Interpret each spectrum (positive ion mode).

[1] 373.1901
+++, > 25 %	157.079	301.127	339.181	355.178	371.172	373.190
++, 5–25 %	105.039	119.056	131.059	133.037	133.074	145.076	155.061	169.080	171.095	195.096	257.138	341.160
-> Precursor loses H2O to 355.178. Low-mass fragments fit 145.076 C9H9N2+. No formula scored well. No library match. It comes off at 2.8 min.

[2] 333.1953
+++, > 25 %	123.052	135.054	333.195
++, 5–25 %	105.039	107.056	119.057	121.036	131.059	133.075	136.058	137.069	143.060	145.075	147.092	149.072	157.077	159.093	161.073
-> Low-mass fragments fit 147.092 C9H11N2+, 143.060 C9H7N2+. No formula scored well. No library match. It comes off at 2.8 min.

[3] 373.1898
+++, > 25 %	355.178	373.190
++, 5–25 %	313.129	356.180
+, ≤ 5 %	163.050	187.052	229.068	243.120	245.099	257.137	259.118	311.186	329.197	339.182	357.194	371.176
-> Precursor loses H2O to 355.178. Low-mass fragments fit 163.050 C8H7N2O2+. No formula scored well. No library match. It comes off at 2.8 min.

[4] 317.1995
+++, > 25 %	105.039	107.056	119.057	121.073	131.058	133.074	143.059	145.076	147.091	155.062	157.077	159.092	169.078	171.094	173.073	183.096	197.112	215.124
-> Low-mass fragments fit 147.091 C9H11N2+, 145.076 C9H9N2+. No formula scored well. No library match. It comes off at 2.8 min.

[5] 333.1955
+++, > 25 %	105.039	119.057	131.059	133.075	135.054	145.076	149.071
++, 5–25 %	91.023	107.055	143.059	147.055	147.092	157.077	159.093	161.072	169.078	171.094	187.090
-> Low-mass fragments fit 147.092 C9H11N2+, 147.055 C8H7N2O+, 145.076 C9H9N2+. No formula scored well. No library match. It comes off at 2.8 min.

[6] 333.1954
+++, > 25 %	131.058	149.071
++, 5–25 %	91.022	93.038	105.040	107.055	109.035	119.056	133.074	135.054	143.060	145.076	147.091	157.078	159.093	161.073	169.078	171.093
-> Low-mass fragments fit 145.076 C9H9N2+. No formula scored well. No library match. It comes off at 2.9 min.

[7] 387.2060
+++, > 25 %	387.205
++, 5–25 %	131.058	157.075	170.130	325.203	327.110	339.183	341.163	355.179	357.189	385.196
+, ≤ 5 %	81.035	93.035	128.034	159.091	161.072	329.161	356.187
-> Precursor loses CH4O to 355.179, C2H6O to 341.163. Low-mass fragments fit 128.034 C5H6NO3+. No formula scored well. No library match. It comes off at 2.9 min.

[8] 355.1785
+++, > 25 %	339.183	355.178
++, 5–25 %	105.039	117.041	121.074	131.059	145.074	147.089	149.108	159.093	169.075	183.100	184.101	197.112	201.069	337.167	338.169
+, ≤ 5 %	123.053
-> Precursor loses H2O to 337.167. Ranked ion formulas (unconfirmed): C17H28N2O4P+ 0.60. Top candidate: [M+H]+ of C17H27N2O4P. Under C17H28N2O4P+: assigned ions: 337.167 C17H26N2O3P+, 169.075 C11H9N2+, 149.108 C9H13N2+. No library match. It comes off at 2.9 min.

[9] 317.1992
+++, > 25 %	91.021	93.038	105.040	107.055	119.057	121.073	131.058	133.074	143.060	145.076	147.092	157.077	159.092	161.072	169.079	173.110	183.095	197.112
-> Low-mass fragments fit 147.092 C9H11N2+, 145.076 C9H9N2+. No formula scored well. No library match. It comes off at 2.9 min.

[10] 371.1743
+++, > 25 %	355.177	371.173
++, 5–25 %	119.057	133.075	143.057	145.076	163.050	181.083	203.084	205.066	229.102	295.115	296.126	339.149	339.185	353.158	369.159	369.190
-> Precursor loses CH4O to 339.149. Low-mass fragments fit 145.076 C9H9N2+. No formula scored well. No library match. It comes off at 2.9 min.

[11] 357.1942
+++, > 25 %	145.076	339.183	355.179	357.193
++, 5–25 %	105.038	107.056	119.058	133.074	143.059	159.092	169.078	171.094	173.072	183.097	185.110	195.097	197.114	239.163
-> Precursor loses H2O to 339.183. Ranked ion formulas (unconfirmed): C17H30N2O4P+ 0.68. Top candidate: [M+H]+ of C17H29N2O4P. Under C17H30N2O4P+: fragments: 339.183 C17H28N2O3P+, 145.076 C9H9N2+, 143.059 C9H7N2+. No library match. It comes off at 2.9 min.

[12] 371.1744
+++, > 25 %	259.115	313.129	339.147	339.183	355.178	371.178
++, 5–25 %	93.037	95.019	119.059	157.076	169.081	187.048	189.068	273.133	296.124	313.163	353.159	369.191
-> Precursor loses CH4O to 339.147. Low-mass fragments fit 157.076 C10H9N2+. No formula scored well. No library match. It comes off at 3.0 min.

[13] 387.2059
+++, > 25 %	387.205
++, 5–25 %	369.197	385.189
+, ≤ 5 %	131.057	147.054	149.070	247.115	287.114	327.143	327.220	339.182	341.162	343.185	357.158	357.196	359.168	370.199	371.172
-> Precursor loses CH2O to 357.196. Low-mass fragments fit 149.070 C8H9N2O+. No formula scored well. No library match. It comes off at 3.0 min.

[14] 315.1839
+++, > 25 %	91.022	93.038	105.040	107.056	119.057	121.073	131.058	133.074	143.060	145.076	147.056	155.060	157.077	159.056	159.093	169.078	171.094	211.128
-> Low-mass fragments fit 145.076 C9H9N2+. No formula scored well. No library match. It comes off at 3.0 min.

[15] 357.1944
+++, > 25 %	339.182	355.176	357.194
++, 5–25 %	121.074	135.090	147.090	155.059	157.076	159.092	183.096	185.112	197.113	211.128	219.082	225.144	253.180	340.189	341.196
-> Precursor loses H2O to 339.182. Low-mass fragments fit 157.076 C10H9N2+. No formula scored well. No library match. It comes off at 3.0 min.

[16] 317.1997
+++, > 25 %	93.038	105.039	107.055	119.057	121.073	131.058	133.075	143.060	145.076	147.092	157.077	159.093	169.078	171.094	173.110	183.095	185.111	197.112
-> Low-mass fragments fit 147.092 C9H11N2+, 145.076 C9H9N2+. No formula scored well. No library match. It comes off at 3.1 min.

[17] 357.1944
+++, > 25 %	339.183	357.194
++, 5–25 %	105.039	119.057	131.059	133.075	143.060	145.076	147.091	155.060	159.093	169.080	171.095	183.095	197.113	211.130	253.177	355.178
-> Precursor loses H2O to 339.183. Ranked ion formulas (unconfirmed): C17H30N2O4P+ 0.66. Top candidate: [M+H]+ of C17H29N2O4P. Under C17H30N2O4P+: main product ions: 339.183 C17H28N2O3P+, 155.060 C10H7N2+, 145.076 C9H9N2+, 143.060 C9H7N2+. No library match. It comes off at 3.1 min.

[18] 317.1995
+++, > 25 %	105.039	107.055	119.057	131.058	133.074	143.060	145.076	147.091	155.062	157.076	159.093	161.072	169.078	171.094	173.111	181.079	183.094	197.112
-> Low-mass fragments fit 157.076 C10H9N2+, 147.091 C9H11N2+, 145.076 C9H9N2+, 143.060 C9H7N2+. No formula scored well. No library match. It comes off at 3.1 min.

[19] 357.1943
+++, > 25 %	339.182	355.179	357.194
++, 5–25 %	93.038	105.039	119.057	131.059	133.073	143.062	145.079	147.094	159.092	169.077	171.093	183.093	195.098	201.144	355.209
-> Precursor loses H2O to 339.182. Low-mass fragments fit 159.092 C10H11N2+. No formula scored well. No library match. It comes off at 3.1 min.

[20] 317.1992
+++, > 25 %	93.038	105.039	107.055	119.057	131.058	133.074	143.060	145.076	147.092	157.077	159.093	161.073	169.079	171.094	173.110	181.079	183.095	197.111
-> Low-mass fragments fit 147.092 C9H11N2+, 145.076 C9H9N2+, 143.060 C9H7N2+. No formula scored well. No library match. It comes off at 3.1 min.

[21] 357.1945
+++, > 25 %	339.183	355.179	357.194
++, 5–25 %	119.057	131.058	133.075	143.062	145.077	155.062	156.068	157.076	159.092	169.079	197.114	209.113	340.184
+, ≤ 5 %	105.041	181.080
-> Precursor loses H2O to 339.183. Ranked ion formulas (unconfirmed): C17H30N2O4P+ 0.56. Top candidate: [M+H]+ of C17H29N2O4P. Under C17H30N2O4P+: fragment formulas: 339.183 C17H28N2O3P+, 157.076 C10H9N2+. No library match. It comes off at 3.1 min.

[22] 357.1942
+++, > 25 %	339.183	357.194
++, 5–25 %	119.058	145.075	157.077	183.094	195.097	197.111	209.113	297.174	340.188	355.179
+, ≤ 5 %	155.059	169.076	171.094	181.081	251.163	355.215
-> Precursor loses H2O to 339.183. Ranked ion formulas (unconfirmed): C17H30N2O4P+ 0.63. Top candidate: [M+H]+ of C17H29N2O4P. Under C17H30N2O4P+: main product ions: 339.183 C17H28N2O3P+, 169.076 C11H9N2+, 157.077 C10H9N2+, 155.059 C10H7N2+, 145.075 C9H9N2+. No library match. It comes off at 3.2 min.

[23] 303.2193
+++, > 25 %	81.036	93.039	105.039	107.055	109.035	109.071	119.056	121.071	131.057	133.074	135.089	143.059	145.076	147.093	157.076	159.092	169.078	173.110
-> Low-mass fragments fit 159.092 C10H11N2+, 157.076 C10H9N2+, 145.076 C9H9N2+. No formula scored well. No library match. It comes off at 3.2 min.

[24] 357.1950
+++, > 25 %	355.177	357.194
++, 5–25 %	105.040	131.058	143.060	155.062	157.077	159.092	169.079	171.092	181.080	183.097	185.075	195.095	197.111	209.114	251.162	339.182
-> Low-mass fragments fit 171.092 C11H11N2+, 143.060 C9H7N2+. No formula scored well. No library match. It comes off at 3.2 min.

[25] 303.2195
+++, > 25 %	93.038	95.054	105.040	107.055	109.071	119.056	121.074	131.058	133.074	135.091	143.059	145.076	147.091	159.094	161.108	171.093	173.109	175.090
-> Low-mass fragments fit 145.076 C9H9N2+. No formula scored well. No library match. It comes off at 3.2 min.

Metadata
Organism or sample type: Lobophytum sp.
MS platform: maXis
Run details: material: soft coral extract
Data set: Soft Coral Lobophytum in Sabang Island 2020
